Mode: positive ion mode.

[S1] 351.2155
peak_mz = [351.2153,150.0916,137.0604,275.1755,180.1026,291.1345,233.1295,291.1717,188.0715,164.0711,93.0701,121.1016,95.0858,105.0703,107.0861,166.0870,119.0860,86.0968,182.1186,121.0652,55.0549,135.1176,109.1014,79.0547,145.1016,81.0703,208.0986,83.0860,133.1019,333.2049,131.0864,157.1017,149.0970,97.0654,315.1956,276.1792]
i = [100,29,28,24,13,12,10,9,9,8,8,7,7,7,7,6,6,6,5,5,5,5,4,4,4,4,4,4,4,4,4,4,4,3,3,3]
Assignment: Mass differences fit H2O to 333.2049, 2 H2O to 315.1956. Small ions: 157.1017 C12H13+, 150.0916 C9H12NO+, 149.0970 C10H13O+, 145.1016 C11H13+, 137.0604 C8H9O2+, 135.1176 C10H15+, 133.1019 C10H13+, 131.0864 C10H11+, 121.1016 C9H13+, 121.0652 C8H9O+, 119.0860 C9H11+, 109.1014 C8H13+, 107.0861 C8H11+, 105.0703 C8H9+, 97.0654 C6H9O+, 95.0858 C7H11+, 93.0701 C7H9+, 86.0968 C5H12N+, 83.0860 C6H11+, 81.0703 C6H9+, 79.0547 C6H7+, 55.0549 C4H7+. Often a marker: 86.0968 (leucine or isoleucine immonium); isomers are possible. No confident formula. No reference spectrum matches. RT = 215 s

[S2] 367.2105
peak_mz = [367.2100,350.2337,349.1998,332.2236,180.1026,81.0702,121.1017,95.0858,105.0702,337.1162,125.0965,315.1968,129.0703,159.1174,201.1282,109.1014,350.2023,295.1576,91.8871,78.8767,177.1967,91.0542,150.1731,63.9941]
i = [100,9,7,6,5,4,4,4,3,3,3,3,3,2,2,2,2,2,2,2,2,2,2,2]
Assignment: Ion formula probably C18H32NaO6+. This scan alone may not settle the call. RT = 221 s

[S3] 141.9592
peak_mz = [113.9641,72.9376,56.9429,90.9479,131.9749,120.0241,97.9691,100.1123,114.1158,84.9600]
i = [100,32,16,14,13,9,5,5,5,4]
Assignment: Likely inorganic or metal-containing ion. RT = 221 s

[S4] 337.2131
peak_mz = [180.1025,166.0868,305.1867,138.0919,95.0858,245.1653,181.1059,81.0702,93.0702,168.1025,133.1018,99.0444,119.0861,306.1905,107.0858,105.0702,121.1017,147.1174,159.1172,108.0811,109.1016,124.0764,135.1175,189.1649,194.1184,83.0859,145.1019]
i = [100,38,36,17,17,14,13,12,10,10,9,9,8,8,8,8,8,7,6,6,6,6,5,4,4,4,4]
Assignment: Mass differences fit CH4O to 305.1867. Formula candidates: C18H29N2O4+ (91% of fragment height). Top candidate: [M+H]+ of C18H28N2O4. Under C18H29N2O4+: assigned ions: 305.1867 C17H25N2O3+, 245.1653 C15H21N2O+, 194.1184 C11H16NO2+, 189.1649 C14H21+, 180.1025 C10H14NO2+, 168.1025 C9H14NO2+, 166.0868 C9H12NO2+, 159.1172 C12H15+, 147.1174 C11H15+, 145.1019 C11H13+, 138.0919 C8H12NO+, 135.1175 C10H15+, 133.1018 C10H13+, 124.0764 C7H10NO+, 121.1017 C9H13+, 119.0861 C9H11+, 109.1016 C8H13+, 108.0811 C7H10N+, 107.0858 C8H11+, 105.0702 C8H9+, 99.0444 C5H7O2+, 95.0858 C7H11+, 93.0702 C7H9+, 83.0859 C6H11+, 81.0702 C6H9+. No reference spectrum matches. RT = 222 s

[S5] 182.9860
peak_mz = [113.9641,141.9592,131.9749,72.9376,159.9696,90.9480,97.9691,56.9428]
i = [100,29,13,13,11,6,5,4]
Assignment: Likely inorganic or metal-containing ion. RT = 232 s

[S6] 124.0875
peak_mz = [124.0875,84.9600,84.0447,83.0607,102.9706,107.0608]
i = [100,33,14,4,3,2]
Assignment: Composition C6H10N3+; not identified further. Possibly formed in the source. RT = 236 s

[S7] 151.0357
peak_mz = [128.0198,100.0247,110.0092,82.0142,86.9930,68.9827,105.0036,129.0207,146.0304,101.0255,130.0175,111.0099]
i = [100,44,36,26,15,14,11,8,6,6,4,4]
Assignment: Likely magnesium adduct ion: MgC5H7N2O2+. RT = 239 s

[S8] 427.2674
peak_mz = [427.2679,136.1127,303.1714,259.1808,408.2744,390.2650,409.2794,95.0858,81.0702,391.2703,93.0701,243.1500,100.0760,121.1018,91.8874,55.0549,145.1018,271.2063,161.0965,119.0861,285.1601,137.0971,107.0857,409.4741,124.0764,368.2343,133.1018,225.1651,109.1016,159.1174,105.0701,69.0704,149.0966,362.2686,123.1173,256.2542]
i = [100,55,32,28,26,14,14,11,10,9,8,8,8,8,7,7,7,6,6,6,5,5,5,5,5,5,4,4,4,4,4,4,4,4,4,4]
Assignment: Ion formula probably C21H40NaO7+. Another ion of the same compound would help confirm this. Some main peaks are unassigned, so the spectrum may be mixed. RT = 240 s

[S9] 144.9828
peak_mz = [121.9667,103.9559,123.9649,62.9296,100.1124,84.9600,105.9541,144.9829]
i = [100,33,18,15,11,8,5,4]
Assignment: Likely inorganic or metal-containing ion. RT = 241 s

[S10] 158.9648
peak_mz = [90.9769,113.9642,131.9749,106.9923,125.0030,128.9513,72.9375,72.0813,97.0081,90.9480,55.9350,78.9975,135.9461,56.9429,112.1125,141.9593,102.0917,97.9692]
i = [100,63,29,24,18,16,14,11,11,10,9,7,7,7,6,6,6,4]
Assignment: Likely inorganic or metal-containing ion. This scan alone may not settle the call. RT = 241 s

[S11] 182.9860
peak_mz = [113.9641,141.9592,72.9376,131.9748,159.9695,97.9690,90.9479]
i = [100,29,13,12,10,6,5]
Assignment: Likely inorganic or metal-containing ion. RT = 244 s

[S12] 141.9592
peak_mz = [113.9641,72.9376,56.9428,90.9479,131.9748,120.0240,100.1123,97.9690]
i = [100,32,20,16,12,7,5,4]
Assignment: Likely inorganic or metal-containing ion. RT = 244 s

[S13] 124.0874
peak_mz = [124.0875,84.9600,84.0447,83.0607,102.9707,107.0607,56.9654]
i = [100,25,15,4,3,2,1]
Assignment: Ion formula probably C6H10N3+. Possibly formed in the source. RT = 247 s

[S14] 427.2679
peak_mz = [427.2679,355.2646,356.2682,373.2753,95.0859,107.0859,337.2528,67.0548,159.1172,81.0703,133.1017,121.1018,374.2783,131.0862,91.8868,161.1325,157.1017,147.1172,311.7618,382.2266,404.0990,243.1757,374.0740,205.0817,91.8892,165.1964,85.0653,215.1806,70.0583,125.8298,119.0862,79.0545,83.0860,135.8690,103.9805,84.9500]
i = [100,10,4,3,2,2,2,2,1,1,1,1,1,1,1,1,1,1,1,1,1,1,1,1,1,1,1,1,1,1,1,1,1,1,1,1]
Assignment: Composition C21H40NaO7+; not identified further. Another ion of the same compound would help confirm this. RT = 251 s

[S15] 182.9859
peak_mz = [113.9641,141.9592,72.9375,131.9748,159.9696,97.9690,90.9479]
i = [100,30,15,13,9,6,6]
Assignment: Likely inorganic or metal-containing ion. RT = 256 s

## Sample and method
Source: Homo sapiens
Instrument: Q Exactive
Method: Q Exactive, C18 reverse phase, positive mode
Material: feces
Extract: methanol-water (1:1)
Material form: aqueous
Treatment: vegan diet
Title: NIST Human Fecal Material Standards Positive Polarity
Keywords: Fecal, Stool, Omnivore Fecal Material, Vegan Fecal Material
